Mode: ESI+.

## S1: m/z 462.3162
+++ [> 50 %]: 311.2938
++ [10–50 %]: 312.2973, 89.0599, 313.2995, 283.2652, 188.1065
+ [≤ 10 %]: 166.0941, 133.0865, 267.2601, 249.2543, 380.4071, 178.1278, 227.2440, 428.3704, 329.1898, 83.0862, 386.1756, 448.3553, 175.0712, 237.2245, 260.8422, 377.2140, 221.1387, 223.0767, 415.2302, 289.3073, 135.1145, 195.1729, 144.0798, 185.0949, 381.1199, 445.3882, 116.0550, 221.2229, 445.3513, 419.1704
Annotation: Small ions: 89.0599 C4H9O2+. Formula: undetermined. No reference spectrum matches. Retention 478 s.

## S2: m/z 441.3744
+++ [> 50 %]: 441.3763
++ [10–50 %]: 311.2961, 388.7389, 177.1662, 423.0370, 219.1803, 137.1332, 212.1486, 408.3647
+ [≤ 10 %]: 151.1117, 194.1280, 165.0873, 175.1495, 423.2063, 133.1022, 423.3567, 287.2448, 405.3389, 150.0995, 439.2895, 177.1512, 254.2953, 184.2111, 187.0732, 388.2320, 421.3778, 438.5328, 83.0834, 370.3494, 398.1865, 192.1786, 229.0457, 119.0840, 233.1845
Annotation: Small ions: 151.1117 C10H15O+, 137.1332 C10H17+. Formula: undetermined. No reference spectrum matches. Retention 485 s.

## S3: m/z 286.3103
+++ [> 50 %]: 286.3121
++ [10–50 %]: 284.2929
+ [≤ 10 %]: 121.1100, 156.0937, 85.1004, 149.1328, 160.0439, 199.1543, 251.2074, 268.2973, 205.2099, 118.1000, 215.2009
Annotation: Composition C18H40NO+; not identified further. This scan alone may not settle the call. Retention 496 s.

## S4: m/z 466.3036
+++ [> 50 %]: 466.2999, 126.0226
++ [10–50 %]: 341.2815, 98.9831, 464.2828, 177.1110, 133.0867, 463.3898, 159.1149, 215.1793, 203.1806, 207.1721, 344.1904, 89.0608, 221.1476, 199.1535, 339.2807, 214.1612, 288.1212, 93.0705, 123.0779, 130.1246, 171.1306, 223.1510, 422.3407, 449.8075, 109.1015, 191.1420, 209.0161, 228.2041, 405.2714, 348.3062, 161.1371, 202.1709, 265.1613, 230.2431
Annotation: Small ions: 109.1015 C8H13+, 93.0705 C7H9+. Formula: undetermined. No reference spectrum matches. Retention 497 s.

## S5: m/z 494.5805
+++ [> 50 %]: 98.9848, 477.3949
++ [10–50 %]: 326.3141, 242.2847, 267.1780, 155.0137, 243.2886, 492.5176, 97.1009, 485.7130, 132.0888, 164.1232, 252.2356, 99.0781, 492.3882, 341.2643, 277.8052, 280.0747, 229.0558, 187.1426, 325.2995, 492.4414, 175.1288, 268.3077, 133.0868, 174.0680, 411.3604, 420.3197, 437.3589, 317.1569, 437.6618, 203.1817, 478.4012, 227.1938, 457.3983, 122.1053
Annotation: Small ions: 97.1009 C7H13+. Formula: undetermined. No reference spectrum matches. Retention 507 s.

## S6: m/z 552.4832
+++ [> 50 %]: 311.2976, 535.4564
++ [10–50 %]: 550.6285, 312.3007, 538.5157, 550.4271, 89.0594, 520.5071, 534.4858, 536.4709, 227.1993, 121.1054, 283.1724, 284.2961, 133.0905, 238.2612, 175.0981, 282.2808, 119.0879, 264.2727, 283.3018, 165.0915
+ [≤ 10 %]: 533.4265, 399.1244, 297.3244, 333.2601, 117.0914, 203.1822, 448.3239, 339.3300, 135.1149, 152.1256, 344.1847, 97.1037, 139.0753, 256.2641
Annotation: Composition C30H66NO7+; not identified further. This scan alone may not settle the call. Retention 511 s.

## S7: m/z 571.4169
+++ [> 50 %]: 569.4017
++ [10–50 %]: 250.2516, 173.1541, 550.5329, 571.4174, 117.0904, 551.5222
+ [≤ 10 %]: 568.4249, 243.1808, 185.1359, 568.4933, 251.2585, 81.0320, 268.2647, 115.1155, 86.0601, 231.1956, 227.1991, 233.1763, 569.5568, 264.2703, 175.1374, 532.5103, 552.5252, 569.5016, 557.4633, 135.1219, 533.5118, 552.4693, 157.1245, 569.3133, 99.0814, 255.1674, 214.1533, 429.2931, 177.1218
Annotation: Small ions: 173.1541 C10H21O2+, 86.0601 C4H8NO+. Formula: undetermined. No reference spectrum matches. Retention 514 s.

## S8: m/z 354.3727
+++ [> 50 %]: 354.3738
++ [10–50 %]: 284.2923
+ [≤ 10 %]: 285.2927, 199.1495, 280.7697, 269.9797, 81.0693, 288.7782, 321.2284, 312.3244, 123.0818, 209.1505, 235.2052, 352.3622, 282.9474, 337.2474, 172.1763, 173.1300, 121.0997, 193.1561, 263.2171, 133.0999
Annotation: Composition C23H48NO+; not identified further. This scan alone may not settle the call. Retention 520 s.

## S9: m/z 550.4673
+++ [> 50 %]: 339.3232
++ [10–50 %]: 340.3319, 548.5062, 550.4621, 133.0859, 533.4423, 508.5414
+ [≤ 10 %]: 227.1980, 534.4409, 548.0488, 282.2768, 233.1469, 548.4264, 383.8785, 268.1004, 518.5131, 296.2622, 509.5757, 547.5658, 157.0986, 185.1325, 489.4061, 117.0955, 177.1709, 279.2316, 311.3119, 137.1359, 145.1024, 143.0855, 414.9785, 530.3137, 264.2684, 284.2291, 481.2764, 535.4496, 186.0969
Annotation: Best ion formula, uncertain: C30H64NO7+. This scan alone may not settle the call. Some main peaks are unassigned, so the spectrum may be mixed. Retention 522 s.

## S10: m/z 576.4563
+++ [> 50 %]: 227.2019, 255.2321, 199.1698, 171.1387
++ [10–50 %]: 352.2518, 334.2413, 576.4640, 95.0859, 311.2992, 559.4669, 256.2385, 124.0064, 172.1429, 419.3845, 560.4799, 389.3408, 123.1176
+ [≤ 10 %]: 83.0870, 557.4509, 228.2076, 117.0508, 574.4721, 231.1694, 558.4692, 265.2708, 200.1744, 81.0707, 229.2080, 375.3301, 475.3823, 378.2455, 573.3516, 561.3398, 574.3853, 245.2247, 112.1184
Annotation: Best ion formula, uncertain: C32H63O8+. The selected precursor is its M+1 isotope peak. Retention 526 s.

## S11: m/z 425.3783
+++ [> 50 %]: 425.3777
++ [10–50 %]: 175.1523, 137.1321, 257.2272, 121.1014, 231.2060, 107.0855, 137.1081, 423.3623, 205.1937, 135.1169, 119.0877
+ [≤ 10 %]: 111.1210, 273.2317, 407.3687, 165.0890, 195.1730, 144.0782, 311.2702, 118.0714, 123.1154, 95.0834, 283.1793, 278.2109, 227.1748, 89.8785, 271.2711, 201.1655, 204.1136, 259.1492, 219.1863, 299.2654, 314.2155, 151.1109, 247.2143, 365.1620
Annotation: Best ion formula, uncertain: C30H49O+. Retention 527 s.

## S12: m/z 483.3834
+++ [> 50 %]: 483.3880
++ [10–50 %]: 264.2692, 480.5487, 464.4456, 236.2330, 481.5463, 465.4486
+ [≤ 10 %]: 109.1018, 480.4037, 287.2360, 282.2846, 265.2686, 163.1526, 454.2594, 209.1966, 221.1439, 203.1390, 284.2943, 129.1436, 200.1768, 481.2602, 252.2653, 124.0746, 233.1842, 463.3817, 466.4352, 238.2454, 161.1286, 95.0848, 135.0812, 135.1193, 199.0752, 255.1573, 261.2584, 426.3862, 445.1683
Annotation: Small ions: 161.1286 C7H17N2O2+, 135.0812 C9H11O+, 109.1018 C8H13+. Formula: undetermined. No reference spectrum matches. Retention 528 s.

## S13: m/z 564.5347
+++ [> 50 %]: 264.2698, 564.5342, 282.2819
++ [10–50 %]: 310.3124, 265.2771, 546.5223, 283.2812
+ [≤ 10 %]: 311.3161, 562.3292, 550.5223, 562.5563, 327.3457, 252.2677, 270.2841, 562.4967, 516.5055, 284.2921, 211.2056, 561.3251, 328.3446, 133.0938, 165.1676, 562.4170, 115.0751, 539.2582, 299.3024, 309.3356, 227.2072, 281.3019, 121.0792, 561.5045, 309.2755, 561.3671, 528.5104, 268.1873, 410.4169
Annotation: Likely the lipid Cer 36:2;O2 (C36H69NO3, [M+H]+). Retention 531 s.
Annotated peaks: 564.5342 C36H70NO3+ precursor; 550.5223 C35H68NO3+ loss of CH2; 264.2698 C18H34N+; 211.2056 C14H27O+; 115.0751 C6H11O2+

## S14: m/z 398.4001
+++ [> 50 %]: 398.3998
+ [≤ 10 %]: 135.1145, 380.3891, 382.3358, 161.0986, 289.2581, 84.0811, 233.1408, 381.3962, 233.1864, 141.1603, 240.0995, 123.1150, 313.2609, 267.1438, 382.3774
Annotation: Composition C25H52NO2+; not identified further. This scan alone may not settle the call. Retention 532 s.

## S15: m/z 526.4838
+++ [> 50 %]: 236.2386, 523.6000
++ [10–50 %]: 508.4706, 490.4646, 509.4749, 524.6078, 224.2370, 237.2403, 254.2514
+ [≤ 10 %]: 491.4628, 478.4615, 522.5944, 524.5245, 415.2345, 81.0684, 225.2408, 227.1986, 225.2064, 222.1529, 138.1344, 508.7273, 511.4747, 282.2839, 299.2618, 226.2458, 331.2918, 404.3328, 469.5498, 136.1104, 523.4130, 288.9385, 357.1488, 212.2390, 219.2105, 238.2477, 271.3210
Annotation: Composition C32H64NO4+; not identified further. This scan alone may not settle the call. Retention 540 s.

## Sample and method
Organism or sample type: Homo sapiens
Instrument: maXis
Study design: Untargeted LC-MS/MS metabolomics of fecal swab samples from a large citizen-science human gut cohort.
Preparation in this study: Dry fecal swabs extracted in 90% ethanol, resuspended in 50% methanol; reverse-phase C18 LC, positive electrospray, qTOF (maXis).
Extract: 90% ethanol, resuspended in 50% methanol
Material: feces
Data set: AmericanGut3K dataset
Keywords: Fecal
Repository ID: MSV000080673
